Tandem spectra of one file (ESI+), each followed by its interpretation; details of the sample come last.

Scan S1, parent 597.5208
115.0862: 100 C5H11N2O+
116.0703: 9 C5H10NO2+
319.2747: 4 C20H35N2O+
333.2900: 5
337.2848: 15 C20H37N2O2+
338.2688: 4 C20H36NO3+
351.3003: 18 C21H39N2O2+
352.2842: 5 C21H38NO3+
355.2951: 10 C20H39N2O3+
369.3107: 12 C21H41N2O3+
597.5197: 18 precursor
Best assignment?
Likely formula C35H68N2O5 ([M+H]+, ion C35H69N2O5+). Confidence 0.97. RT 10.7 min.
Candidates for C35H68N2O5 [M+H]+, with the chance of each: CCCCCCCCCCCCC(CC(=O)NC(CCCN)C(=O)O)OC(=O)CCCCCCCCCCCC(C)C (in silico) (10%); CC(C)CCCCCCCCCCCC(=O)OC(CCCCCCCCCC(C)C)CC(=O)NC(CCCN)C(=O)O (in silico) (5%); CCCCCCCCCCCCCCC(=O)OC(CCCCCCC)CCCCCCC(=O)NC(CCCN)C(=O)O (3%); 5-amino-2-(9-undecanoyloxynonadecanoylamino)pentanoic acid, CCCCCCCCCCC(=O)OC(CCCCCCCCCC)CCCCCCCC(=O)NC(CCCN)C(=O)O (3%); something else (79%)

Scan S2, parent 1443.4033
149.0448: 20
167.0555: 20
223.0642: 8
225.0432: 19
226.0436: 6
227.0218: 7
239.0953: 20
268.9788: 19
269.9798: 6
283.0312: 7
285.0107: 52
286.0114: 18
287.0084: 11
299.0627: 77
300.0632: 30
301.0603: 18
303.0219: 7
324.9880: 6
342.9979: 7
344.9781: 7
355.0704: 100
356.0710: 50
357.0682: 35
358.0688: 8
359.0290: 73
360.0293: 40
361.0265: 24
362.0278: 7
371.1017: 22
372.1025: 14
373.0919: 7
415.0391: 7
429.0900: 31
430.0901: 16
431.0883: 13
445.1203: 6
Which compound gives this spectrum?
Likely siloxane background ion. Confidence 0.95. RT 12.9 min.

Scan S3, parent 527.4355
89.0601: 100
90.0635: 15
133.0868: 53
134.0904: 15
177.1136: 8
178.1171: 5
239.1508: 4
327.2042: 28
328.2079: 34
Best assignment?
Ion formula probably C27H60NO8+. The selected precursor is its M+1 isotope peak. RT 10.2 min.

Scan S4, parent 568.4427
87.0438: 17 C4H7O2+
89.0594: 100 C4H9O2+
95.9576: 4
111.1167: 4 C8H15+
133.0858: 69 C6H13O3+
177.1126: 14 C8H17O4+
327.2010: 15 C14H31O8+
371.2279: 36 C16H35O9+
Best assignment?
Ion formula probably C29H62NO9+. Confidence 0.68. RT 10.9 min.

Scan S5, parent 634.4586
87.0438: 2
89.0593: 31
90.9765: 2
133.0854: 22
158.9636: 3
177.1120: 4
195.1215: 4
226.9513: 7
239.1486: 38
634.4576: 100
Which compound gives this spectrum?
Fragments with one fitting formula: 133.0854 C6H13O3+, 89.0593 C4H9O2+, 87.0438 C4H7O2+. Often a marker: 133.0854 (polyethylene glycol unit), 89.0593 (polyethylene glycol unit); isomers are possible. Formula: undetermined. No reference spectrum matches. RT 11.6 min.

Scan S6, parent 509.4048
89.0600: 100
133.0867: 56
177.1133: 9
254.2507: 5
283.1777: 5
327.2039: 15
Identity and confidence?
Ion formula probably C27H57O8+. This ion alone may not settle the call. Confidence 0.53. RT 11.2 min.

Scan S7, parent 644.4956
87.0438: 8 C4H7O2+
89.0595: 100 C4H9O2+
90.0629: 13
133.0859: 59 C6H13O3+
134.0893: 14
177.1122: 11 C8H17O4+
459.2811: 11
460.2846: 16
Which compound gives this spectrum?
Likely formula C32H66O11 ([M+NH4]+, ion C32H70NO11+). Likely class: Organooxygen compounds. Confidence 0.88. RT 12.6 min.
Candidates for C32H66O11 [M+NH4]+, with the chance of each: CCCCCCCCCCCCOCCOCCOCCOCCOCCOCCOCCOCCOCCOCCO (37%); CC(C)CC(C)CC(CC(C)C)OCCOCCOCCOCCOCCOCCOCCOCCOCCOCCO (6%); CCCCCCCCCCC(C)OCCOCCOCCOCCOCCOCCOCCOCCOCCOCCO (in silico) (4%); something else (53%)

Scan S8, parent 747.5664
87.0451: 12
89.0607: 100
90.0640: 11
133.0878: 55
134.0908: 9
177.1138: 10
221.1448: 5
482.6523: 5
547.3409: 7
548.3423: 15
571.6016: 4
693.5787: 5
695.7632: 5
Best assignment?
Ion formula probably C37H80NO13+. The selected precursor is its M+1 isotope peak. RT 10.0 min.

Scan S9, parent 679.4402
87.0440: 19 C4H7O2+
89.0595: 100 C4H9O2+
132.9481: 15
133.0858: 56 C6H13O3+
163.1462: 17
177.1116: 21 C8H17O4+
283.1776: 31
581.3443: 18 C30H54KO8+
Identity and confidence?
Ion formula probably C33H68KO11+. This ion alone may not settle the call. Confidence 0.83. RT 11.7 min.

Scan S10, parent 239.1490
62.9817: 7
89.0595: 100 C4H9O2+
126.4068: 5
133.0852: 10 C6H13O3+
149.7792: 12
What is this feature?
[M+H]+ of C10H22O6; best candidate, uncertain: pentaethylene glycol, OCCOCCOCCOCCOCCO. Confidence 0.68. RT 11.8 min.
Candidates for C10H22O6 [M+H]+, with the chance of each: pentaethylene glycol, OCCOCCOCCOCCOCCO (68%); something else (32%)

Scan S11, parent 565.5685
89.0596: 5
281.2953: 33 C18H37N2+
282.2791: 100 C18H36NO+
299.3057: 30 C18H39N2O+
309.3261: 30 C20H41N2+
310.3102: 94 C20H40NO+
327.3367: 29 C20H43N2O+
565.5643: 12 precursor
What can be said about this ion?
Tentatively N-[2-(hexadecanoylamino)ethyl]octadecanamide, CCCCCCCCCCCCCCCCCC(=O)NCCNC(=O)CCCCCCCCCCCCCCC or a related isomer (C36H72N2O2, [M+H]+). Confidence 0.52. RT 10.9 min.
Candidates for C36H72N2O2 [M+H]+, with the chance of each: N-[2-(hexadecanoylamino)ethyl]octadecanamide, CCCCCCCCCCCCCCCCCC(=O)NCCNC(=O)CCCCCCCCCCCCCCC (43%); something else (57%)

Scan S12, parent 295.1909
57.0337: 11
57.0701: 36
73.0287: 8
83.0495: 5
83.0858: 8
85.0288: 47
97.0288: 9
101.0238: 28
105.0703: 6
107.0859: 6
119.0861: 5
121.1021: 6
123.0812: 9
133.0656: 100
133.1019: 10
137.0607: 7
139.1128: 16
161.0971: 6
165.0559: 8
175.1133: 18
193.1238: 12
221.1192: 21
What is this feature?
Composition C17H27O4+; not identified further. This scan alone may not settle the call. RT 9.2 min.

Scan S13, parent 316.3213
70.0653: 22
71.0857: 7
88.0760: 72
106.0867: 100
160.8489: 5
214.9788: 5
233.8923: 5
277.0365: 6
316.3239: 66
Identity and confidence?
Fragments with one fitting formula: 88.0760 C4H10NO+, 71.0857 C5H11+, 70.0653 C4H8N+. Often a marker: 70.0653 (proline immonium); isomers are possible. Formula: undetermined. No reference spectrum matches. RT 9.3 min.

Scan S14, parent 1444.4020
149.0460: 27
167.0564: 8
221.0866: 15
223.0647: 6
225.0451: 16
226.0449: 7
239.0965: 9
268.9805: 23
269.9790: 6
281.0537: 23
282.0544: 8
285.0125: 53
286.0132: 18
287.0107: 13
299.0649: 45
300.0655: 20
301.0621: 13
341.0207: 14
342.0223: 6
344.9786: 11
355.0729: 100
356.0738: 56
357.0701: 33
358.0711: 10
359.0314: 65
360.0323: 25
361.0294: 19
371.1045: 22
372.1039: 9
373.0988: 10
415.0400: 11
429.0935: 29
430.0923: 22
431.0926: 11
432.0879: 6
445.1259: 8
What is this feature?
Fragments with one fitting formula: 167.0564 C6H7N4O2+, 149.0460 C6H5N4O+. Formula: undetermined. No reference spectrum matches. RT 11.8 min.

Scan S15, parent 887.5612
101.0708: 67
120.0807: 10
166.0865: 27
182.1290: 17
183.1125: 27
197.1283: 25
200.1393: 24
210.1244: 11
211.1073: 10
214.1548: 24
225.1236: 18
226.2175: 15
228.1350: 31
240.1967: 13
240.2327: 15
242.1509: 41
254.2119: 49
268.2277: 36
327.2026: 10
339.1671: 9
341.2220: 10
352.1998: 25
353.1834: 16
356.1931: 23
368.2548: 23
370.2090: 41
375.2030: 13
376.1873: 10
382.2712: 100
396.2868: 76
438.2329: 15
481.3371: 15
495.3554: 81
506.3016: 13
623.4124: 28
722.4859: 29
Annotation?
Fragments with one fitting formula: 166.0865 C9H12NO2+, 120.0807 C8H10N+, 101.0708 C4H9N2O+. Formula: undetermined. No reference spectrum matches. RT 9.3 min.

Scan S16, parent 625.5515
115.0862: 100 C5H11N2O+
116.0703: 9 C5H10NO2+
347.3058: 7
351.3004: 5 C21H39N2O2+
365.3162: 28 C22H41N2O2+
366.3002: 9 C22H40NO3+
383.3270: 18 C22H43N2O3+
625.5517: 19 precursor
Annotation?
Likely formula C37H72N2O5 ([M+H]+, ion C37H73N2O5+). Confidence 0.99. RT 10.9 min.
Candidates for C37H72N2O5 [M+H]+, with the chance of each: Ornithine-containing lipid, CC(C)CCCCCCCCCCCC(=O)OC(CCCCCCCCCCCC(C)C)CC(=O)NC(CCCN)C(=O)O (14%); CCCCCCCCCCCCCCCC(=O)OC(CCCCCCCC)CCCCCCC(=O)NC(CCCN)C(=O)O (4%); something else (82%)

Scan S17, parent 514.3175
83.0854: 6 C6H11+
89.0595: 10
100.1119: 100 C6H14N+
119.0854: 32 C9H11+
133.0868: 7
261.0203: 4
Best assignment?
Ion formula probably C30H44NO6+. Confidence 0.81. RT 9.2 min.

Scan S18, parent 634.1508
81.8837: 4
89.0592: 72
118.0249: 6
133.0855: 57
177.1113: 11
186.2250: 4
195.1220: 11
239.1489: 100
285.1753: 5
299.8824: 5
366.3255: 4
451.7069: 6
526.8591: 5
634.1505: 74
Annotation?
Fragments with one fitting formula: 133.0855 C6H13O3+, 89.0592 C4H9O2+. Often a marker: 133.0855 (polyethylene glycol unit), 89.0592 (polyethylene glycol unit); isomers are possible. Formula: undetermined. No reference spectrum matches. RT 11.6 min.

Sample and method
Organism or sample type: Amycolatopsis japonicum
Mass spectrometer: Orbitrap ID-X
Preparation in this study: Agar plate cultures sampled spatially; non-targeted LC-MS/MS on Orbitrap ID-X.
Setting: agar plate
Genotype: EDDS gene deletion mutant
Project: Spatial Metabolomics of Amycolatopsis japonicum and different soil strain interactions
